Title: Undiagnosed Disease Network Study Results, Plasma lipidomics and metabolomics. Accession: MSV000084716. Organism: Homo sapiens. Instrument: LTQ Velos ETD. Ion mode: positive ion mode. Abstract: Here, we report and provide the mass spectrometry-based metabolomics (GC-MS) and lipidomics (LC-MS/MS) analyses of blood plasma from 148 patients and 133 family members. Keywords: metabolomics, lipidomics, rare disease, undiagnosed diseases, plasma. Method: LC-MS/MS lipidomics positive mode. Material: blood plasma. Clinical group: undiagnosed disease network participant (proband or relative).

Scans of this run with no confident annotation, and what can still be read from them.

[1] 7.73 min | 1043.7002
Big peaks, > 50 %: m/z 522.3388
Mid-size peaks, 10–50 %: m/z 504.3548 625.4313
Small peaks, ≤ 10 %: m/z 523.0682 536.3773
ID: Composition C52H105N2O14P2+; not identified further. A better scan would help confirm this. Much of the strong signal is not assigned to this ion.

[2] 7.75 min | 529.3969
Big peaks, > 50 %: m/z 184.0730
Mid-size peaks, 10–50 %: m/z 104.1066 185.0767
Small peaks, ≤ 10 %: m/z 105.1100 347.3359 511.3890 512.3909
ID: Small ions: 104.1066 C5H14NO+. Possible markers: 104.1066 (choline). Formula candidates: C25H58N2O7P+, score 0.14. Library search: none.

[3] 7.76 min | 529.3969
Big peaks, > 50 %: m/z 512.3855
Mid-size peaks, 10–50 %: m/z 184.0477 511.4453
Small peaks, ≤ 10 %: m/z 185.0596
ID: Tentative composition C32H53N2O4+. A better scan would help confirm this. Much of the strong signal is not assigned to this ion.

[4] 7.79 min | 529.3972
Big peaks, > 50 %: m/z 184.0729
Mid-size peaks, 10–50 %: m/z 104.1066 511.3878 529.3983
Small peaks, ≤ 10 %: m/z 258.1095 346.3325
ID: Neutral losses: H2O to 511.3878. Formula candidates: C32H53N2O4+, score 0.78. If right, neutral C32H52N2O4, [M+H]+. Assuming C32H53N2O4+: fragment formulas: 511.3878 C32H51N2O3+, 104.1066 C5H14NO+. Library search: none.

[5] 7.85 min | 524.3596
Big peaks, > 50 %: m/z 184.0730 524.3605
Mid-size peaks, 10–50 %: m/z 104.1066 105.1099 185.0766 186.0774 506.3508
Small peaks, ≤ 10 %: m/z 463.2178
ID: Composition C26H53NO7P+; not identified further. What was isolated is the M+2 isotope of that ion.

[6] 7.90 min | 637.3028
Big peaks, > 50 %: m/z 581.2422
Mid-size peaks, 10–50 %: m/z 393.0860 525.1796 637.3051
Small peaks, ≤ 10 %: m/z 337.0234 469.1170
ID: Tentative composition C33H51O8P2+. This ion alone may not settle the call.
Annotated peaks: 637.3051 precursor; 581.2422 C29H43O8P2+ (loss of C4H8); 525.1796 C25H35O8P2+; 469.1170 C21H27O8P2+; 393.0860 C15H23O8P2+; 337.0234 C11H15O8P2+

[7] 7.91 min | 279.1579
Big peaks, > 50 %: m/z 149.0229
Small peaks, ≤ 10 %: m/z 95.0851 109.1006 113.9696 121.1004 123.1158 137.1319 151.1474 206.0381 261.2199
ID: [M+H]+ of C16H22O4; a weak lead is Dibutyl phthalate, CCCCOC(=O)c1ccccc1C(=O)OCCCC or something close to it. Class: Benzene and substituted derivatives.
Possible structures for C16H22O4 [M+H]+ (probability): Dibutyl phthalate, CCCCOC(=O)c1ccccc1C(=O)OCCCC, p=51%; Diisobutyl phthalate, CC(C)COC(=O)c1ccccc1C(=O)OCC(C)C, p=7%; MEHP, CCCCC(CC)COC(=O)c1ccccc1C(=O)O, p=5%; other, p=37%
Annotated peaks: 149.0229 C8H5O3+; 137.1319 C10H17+; 95.0851 C7H11+

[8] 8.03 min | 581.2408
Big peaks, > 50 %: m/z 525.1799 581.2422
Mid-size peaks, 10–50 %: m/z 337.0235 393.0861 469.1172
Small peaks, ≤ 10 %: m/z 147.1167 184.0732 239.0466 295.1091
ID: Neutral losses: C4H8 to 525.1799. Small ions: 147.1167 C11H15+. Formula candidates: C29H43O8P2+, score 0.24. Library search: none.

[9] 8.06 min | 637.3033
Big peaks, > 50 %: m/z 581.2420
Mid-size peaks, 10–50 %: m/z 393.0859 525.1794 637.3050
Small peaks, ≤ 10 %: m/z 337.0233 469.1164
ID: Tentative composition C33H51O8P2+. This ion alone may not settle the call.
Annotated peaks: 637.3050 precursor; 581.2420 C29H43O8P2+ (loss of C4H8); 525.1794 C25H35O8P2+; 469.1164 C21H27O8P2+; 393.0859 C15H23O8P2+; 337.0233 C11H15O8P2+

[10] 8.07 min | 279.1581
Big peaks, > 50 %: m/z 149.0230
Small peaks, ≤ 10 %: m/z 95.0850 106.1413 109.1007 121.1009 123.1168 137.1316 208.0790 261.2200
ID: [M+H]+ of C16H22O4; a weak lead is Dibutyl phthalate, CCCCOC(=O)c1ccccc1C(=O)OCCCC or something close to it.
Possible structures for C16H22O4 [M+H]+ (probability): Dibutyl phthalate, CCCCOC(=O)c1ccccc1C(=O)OCCCC, p=51%; Diisobutyl phthalate, CC(C)COC(=O)c1ccccc1C(=O)OCC(C)C, p=7%; MEHP, CCCCC(CC)COC(=O)c1ccccc1C(=O)O, p=5%; other, p=37%
Annotated peaks: 149.0230 C8H5O3+; 123.1168 C9H15+; 109.1007 C8H13+; 95.0850 C7H11+

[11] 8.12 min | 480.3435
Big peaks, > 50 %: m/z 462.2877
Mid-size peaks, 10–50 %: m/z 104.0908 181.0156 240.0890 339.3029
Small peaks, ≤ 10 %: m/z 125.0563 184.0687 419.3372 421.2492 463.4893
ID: Tentative composition C24H51NO6P+. A better scan would help confirm this.

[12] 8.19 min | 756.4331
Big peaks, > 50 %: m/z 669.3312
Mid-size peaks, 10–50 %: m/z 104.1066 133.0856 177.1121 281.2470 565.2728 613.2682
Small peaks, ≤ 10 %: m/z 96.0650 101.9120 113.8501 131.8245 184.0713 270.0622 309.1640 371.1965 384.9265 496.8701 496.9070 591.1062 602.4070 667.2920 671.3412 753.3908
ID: Small ions: 133.0856 C6H13O3+, 104.1066 C5H14NO+. Possible markers: 133.0856 (polyethylene glycol unit), 104.1066 (choline). Formula: undetermined. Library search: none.

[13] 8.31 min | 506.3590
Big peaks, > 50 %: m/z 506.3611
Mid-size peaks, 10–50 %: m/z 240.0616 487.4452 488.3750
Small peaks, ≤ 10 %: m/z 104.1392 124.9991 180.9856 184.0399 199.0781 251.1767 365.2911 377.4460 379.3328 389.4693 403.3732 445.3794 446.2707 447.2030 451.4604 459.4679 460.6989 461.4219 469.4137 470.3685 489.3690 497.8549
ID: Composition C26H53NO6P+; not identified further. A better scan would help confirm this.

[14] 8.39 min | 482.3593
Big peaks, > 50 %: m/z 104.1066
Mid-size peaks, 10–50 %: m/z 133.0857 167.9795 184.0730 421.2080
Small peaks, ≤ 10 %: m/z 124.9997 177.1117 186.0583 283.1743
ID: Likely the lipid LPC O-16:0 (C24H52NO6P, [M+H]+).
Annotated peaks: 184.0730 C5H15NO4P+; 104.1066 C5H14NO+

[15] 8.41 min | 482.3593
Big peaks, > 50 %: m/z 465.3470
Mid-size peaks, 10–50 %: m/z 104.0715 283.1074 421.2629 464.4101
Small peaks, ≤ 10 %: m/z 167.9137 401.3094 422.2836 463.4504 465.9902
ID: Composition C24H53NO6P+; not identified further. A better scan would help confirm this. Much of the strong signal is not assigned to this ion.

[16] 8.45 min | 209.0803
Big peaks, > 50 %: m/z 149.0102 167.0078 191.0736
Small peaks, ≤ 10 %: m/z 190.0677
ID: Tentative composition C11H13O4+. A better scan would help confirm this. Much of the strong signal is not assigned to this ion.
